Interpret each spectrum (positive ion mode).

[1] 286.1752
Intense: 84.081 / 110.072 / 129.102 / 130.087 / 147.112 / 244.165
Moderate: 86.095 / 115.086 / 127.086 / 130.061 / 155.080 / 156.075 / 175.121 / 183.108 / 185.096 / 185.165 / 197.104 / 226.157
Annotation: Mass differences fit C2H2O to 244.165. Low-mass fragments fit 115.086 C5H11N2O+, 84.081 C5H10N+. Commonly read as 84.081 (lysine or pipecolate immonium), though other structures fit. Formula: undetermined. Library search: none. Retention 140 s.

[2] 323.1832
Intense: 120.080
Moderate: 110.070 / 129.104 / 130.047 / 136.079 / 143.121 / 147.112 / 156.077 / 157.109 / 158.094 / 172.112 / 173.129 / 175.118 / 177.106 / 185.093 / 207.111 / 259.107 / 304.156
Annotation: Mass differences fit C6H12O6 to 143.121. Low-mass fragments fit 172.112 C12H14N+, 147.112 C6H15N2O2+. Formula: undetermined. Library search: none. Retention 143 s.

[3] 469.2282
Intense: 152.056
Moderate: 85.031 / 97.029 [C5H5O2+] / 102.055 [C4H8NO2+] / 112.053 / 136.062 / 156.078 / 187.077 / 189.084 / 201.086 [C8H13N2O4+] / 215.140 [C10H19N2O3+] / 217.084 / 221.126 [C12H17N2O2+] / 234.143 [C9H20N3O4+] / 244.126 / 285.155 / 356.190 / 365.109
Annotation: Best ion formula, uncertain: C21H33N4O8+. The call may need more than this one scan. Estimated probability 0.66. Retention 143 s.
Structure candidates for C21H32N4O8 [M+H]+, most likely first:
  CC(C)C(NC(=O)C(N)CO)C(=O)NC(C(=O)NC(Cc1ccc(O)cc1)C(=O)O)C(C)O (in silico), p=0.12
  other, p=0.88

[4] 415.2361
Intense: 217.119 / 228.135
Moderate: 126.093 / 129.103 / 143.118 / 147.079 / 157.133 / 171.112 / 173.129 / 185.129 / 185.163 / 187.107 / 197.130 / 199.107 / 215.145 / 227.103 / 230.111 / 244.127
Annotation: Formula: undetermined. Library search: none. Retention 143 s.

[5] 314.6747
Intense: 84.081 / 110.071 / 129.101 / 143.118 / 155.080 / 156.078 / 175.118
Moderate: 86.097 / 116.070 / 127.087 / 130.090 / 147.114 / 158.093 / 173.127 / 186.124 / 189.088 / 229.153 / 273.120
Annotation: Low-mass fragments fit 86.097 C5H12N+, 84.081 C5H10N+. Commonly read as 86.097 (leucine or isoleucine immonium), 84.081 (lysine or pipecolate immonium), though other structures fit. Formula: undetermined. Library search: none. Retention 147 s.

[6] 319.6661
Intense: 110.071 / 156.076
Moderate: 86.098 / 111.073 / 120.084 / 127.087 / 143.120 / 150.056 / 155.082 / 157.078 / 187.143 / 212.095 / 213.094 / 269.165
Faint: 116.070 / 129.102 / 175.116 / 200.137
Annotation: Low-mass fragments fit 116.070 C5H10NO2+. Formula: undetermined. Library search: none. Retention 148 s.

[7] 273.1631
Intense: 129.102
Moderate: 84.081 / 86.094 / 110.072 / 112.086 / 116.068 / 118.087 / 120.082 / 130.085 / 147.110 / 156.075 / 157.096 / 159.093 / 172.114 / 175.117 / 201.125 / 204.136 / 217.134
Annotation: Low-mass fragments fit 118.087 C5H12NO2+, 84.081 C5H10N+. Commonly read as 84.081 (lysine or pipecolate immonium), though other structures fit. Formula: undetermined. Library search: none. Retention 148 s.

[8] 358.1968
Intense: 245.112 [C10H17N2O5+]
Moderate: 84.081 [C5H10N+] / 86.097 [C5H12N+] / 110.071 [C5H8N3+] / 116.072 / 129.102 [C6H13N2O+] / 131.117 [C6H15N2O+] / 136.077 [C8H10NO+] / 147.113 [C6H15N2O2+] / 156.076 [C6H10N3O2+] / 185.164 [C10H21N2O+] / 187.108 [C8H15N2O3+] / 195.088 / 209.094 / 215.140 [C10H19N2O3+] / 227.098 / 243.132 [C11H19N2O4+] / 246.114
Annotation: Best ion formula, uncertain: C16H28N3O6+. Estimated probability 0.52. Retention 149 s.
Structure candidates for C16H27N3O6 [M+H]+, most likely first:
  Ile-Glu-Pro, CCC(C)C(N)C(=O)NC(CCC(=O)O)C(=O)N1CCCC1C(=O)O, p=0.20
  Leu-Pro-Glu, CC(C)CC(N)C(=O)N1CCCC1C(=O)NC(CCC(=O)O)C(=O)O, p=0.06
  Leu-Glu-Pro, CC(C)CC(N)C(=O)NC(CCC(=O)O)C(=O)N1CCCC1C(=O)O, p=0.05
  Ile-Pro-Glu, CCC(C)C(N)C(=O)N1CCCC1C(=O)NC(CCC(=O)O)C(=O)O, p=0.04
  other, p=0.65

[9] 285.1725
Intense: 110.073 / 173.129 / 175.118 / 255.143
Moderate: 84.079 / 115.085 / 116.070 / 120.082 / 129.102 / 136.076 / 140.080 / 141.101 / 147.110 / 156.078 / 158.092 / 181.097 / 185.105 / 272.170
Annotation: Low-mass fragments fit 120.082 C8H10N+, 115.085 C5H11N2O+, 84.079 C5H10N+. Commonly read as 120.082 (phenylalanine immonium), 84.079 (lysine or pipecolate immonium), though other structures fit. Formula: undetermined. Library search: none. Retention 149 s.

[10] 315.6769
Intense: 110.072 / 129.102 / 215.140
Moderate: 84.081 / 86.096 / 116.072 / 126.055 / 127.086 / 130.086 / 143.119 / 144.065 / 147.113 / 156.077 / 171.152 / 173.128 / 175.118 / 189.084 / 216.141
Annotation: Low-mass fragments fit 86.096 C5H12N+, 84.081 C5H10N+. Commonly read as 86.096 (leucine or isoleucine immonium), 84.081 (lysine or pipecolate immonium), though other structures fit. Formula: undetermined. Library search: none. Retention 150 s.

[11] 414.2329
Intense: 110.071 [C5H8N3+] / 129.103 [C6H13N2O+]
Moderate: 84.082 [C5H10N+] / 86.096 [C5H12N+] / 115.050 [C4H7N2O2+] / 120.080 [C8H10N+] / 130.048 / 136.074 [C8H10NO+] / 141.103 [C7H13N2O+] / 147.075 [C5H11N2O3+] / 155.080 / 156.074 / 181.062 [C8H9N2O3+] / 183.111 / 185.089 / 196.060 / 203.105 / 215.139 [C10H19N2O3+]
Annotation: Likely formula C18H31N5O6 ([M+H]+, ion C18H32N5O6+). This scan alone may not settle the call. Estimated probability 0.89. Retention 150 s.
Structure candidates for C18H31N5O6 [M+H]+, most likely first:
  CC(C)CC(NC(=O)C(C)N)C(=O)NC(CC(N)=O)C(=O)N1CCCC1C(=O)O (in silico), p=0.06
  CCC(C)C(NC(=O)C(C)N)C(=O)NC(CC(N)=O)C(=O)N1CCCC1C(=O)O (in silico), p=0.04
  other, p=0.90

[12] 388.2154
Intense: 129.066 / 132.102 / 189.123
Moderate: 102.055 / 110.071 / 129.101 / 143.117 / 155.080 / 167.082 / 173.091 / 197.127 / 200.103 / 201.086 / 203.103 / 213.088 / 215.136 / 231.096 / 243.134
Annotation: Low-mass fragments fit 102.055 C4H8NO2+. Formula: undetermined. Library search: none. Retention 153 s.

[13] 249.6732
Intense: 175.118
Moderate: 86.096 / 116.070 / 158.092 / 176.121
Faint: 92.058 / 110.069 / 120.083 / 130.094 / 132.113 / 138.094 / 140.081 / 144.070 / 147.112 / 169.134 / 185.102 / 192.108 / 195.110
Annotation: Formula: undetermined. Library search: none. Retention 154 s.

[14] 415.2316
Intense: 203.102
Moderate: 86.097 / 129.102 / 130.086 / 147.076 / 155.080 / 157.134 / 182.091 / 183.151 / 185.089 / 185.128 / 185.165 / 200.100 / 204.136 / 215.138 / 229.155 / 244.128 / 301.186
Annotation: Low-mass fragments fit 86.097 C5H12N+. Commonly read as 86.097 (leucine or isoleucine immonium), though other structures fit. Formula: undetermined. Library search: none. Retention 156 s.

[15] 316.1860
Intense: 84.080 [C5H10N+] / 86.097 [C5H12N+] / 129.102 [C6H13N2O+] / 147.113 [C6H15N2O2+] / 173.129 [C8H17N2O2+] / 199.179 [C11H23N2O+] / 219.131 / 229.154 [C11H21N2O3+ (C3H5NO2 lost)] / 247.109
Moderate: 102.055 [C4H8NO2+] / 110.071 [C5H8N3+] / 136.075 [C8H10NO+] / 156.076 [C6H10N3O2+] / 157.098 [C7H13N2O2+] / 169.134 [C9H17N2O+] / 175.118 / 201.124 [C9H17N2O3+] / 204.134 [C8H18N3O3+]
Annotation: Likely formula C14H25N3O5 ([M+H]+, ion C14H26N3O5+). Class: Carboxylic acids and derivatives. Estimated probability 0.74. Retention 156 s.

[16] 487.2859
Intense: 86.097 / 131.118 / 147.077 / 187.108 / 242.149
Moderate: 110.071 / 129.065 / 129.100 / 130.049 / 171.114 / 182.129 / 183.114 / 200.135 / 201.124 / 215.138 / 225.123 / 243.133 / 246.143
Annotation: Low-mass fragments fit 130.049 C5H8NO3+, 86.097 C5H12N+. Commonly read as 86.097 (leucine or isoleucine immonium), though other structures fit. Formula: undetermined. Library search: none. Retention 157 s.

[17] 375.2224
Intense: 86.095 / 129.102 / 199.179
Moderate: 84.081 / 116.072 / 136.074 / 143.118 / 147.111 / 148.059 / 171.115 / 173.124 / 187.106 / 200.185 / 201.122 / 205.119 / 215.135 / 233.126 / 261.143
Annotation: Low-mass fragments fit 147.111 C6H15N2O2+, 86.095 C5H12N+, 84.081 C5H10N+. Commonly read as 86.095 (leucine or isoleucine immonium), 84.081 (lysine or pipecolate immonium), though other structures fit. Tentative formulas, best first: C16H31N4O6+ (score 0.08, explains 83%). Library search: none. Retention 160 s.

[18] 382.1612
Intense: 120.081 [C8H10N+]
Moderate: 84.044 [C4H6NO+] / 86.095 [C5H12N+] / 98.060 [C5H8NO+] / 102.052 / 110.070 [C5H8N3+] / 126.055 [C6H8NO2+] / 129.064 [C5H9N2O2+] / 129.101 [C6H13N2O+] / 136.078 / 141.100 [C7H13N2O+] / 143.082 [C6H11N2O2+] / 144.065 [C6H10NO3+] / 166.088 / 167.090 [C6H15O5+] / 171.077 [C7H11N2O3+] / 189.085 [C7H13N2O4+] / 200.070 [C12H10NO2+]
Annotation: [M+H]+ of C17H23N3O7; a weak lead is Thr-Asp-Phe, CC(O)C(N)C(=O)NC(CC(=O)O)C(=O)NC(Cc1ccccc1)C(=O)O or something close to it. Estimated probability 0.61. Retention 163 s.
Structure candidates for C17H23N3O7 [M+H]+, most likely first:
  Thr-Asp-Phe, CC(O)C(N)C(=O)NC(CC(=O)O)C(=O)NC(Cc1ccccc1)C(=O)O, p=0.61
  other, p=0.39

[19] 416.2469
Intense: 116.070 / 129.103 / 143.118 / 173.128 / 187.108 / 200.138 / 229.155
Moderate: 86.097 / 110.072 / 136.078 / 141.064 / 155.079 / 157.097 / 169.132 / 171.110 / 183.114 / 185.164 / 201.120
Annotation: Low-mass fragments fit 129.103 C6H13N2O+, 116.070 C5H10NO2+, 86.097 C5H12N+. Commonly read as 86.097 (leucine or isoleucine immonium), though other structures fit. Formula: undetermined. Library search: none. Retention 163 s.

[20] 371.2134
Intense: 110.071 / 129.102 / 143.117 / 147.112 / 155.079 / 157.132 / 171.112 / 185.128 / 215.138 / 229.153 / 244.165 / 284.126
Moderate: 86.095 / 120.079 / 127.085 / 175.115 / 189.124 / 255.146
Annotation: Low-mass fragments fit 86.095 C5H12N+. Commonly read as 86.095 (leucine or isoleucine immonium), though other structures fit. Formula: undetermined. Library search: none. Retention 164 s.

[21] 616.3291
Intense: 147.076 [C5H11N2O3+] / 230.113 / 245.077 / 258.110 / 357.175
Moderate: 86.095 [C5H12N+] / 129.101 / 147.111 / 212.102 [C9H14N3O3+] / 213.087 / 217.117 / 240.096 [C10H14N3O4+] / 241.079 / 243.096 [C10H15N2O5+] / 259.093 / 260.162 / 260.197 [C12H26N3O3+] / 358.121
Annotation: Best ion formula, uncertain: C26H46N7O10+. This scan alone may not settle the call. Estimated probability 0.69. Retention 165 s.

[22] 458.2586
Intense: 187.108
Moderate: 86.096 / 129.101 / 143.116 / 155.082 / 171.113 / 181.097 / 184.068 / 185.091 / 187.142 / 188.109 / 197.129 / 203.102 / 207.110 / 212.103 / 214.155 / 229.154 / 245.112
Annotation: Low-mass fragments fit 86.096 C5H12N+. Commonly read as 86.096 (leucine or isoleucine immonium), though other structures fit. Formula: undetermined. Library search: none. Retention 166 s.

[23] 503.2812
Intense: 157.133 [C8H17N2O+] / 159.075 [C6H11N2O3+] / 185.129 [C9H17N2O2+] / 201.122 [C9H17N2O3+]
Moderate: 86.096 [C5H12N+] / 102.054 [C4H8NO2+] / 130.048 / 141.066 [C6H9N2O2+] / 143.117 [C7H15N2O+] / 147.076 [C5H11N2O3+] / 173.090 / 183.112 [C9H15N2O2+] / 187.072 / 189.069 [C15H9+] / 201.087 / 215.139 [C10H19N2O3+] / 219.079 / 246.087 [C12H12N3O3+]
Annotation: Likely formula C21H38N6O8 ([M+H]+, ion C21H39N6O8+). This scan alone may not settle the call. Estimated probability 0.76. Retention 166 s.

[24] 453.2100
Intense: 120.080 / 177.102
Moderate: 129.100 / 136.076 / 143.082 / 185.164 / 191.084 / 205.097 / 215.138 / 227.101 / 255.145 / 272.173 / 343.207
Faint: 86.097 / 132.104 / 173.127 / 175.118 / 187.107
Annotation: Low-mass fragments fit 86.097 C5H12N+. Formula: undetermined. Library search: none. Retention 169 s.

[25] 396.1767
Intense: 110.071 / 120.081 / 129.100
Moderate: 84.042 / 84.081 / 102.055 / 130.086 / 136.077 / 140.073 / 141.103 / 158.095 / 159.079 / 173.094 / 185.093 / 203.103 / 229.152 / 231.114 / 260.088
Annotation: Low-mass fragments fit 141.103 C7H13N2O+, 120.081 C8H10N+, 102.055 C4H8NO2+, 84.081 C5H10N+. Commonly read as 120.081 (phenylalanine immonium), 84.081 (lysine or pipecolate immonium), though other structures fit. Formula: undetermined. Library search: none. Retention 170 s.

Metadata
Organism or sample type: Mus musculus
Instrument: maXis
Sample metadata: extract: methanol-water (7:3); background: antibiotic treated (ampicillin, vancomycin, neomycin, metronidazole); treatment: vehicle gavage; material: duodenum; method: C18 reverse phase, ESI positive, maXis Impact HD; health: healthy
Title: Antibiotic Mice All Tissue
Keywords: Antibiotics, Bile Acids, Mice tissue
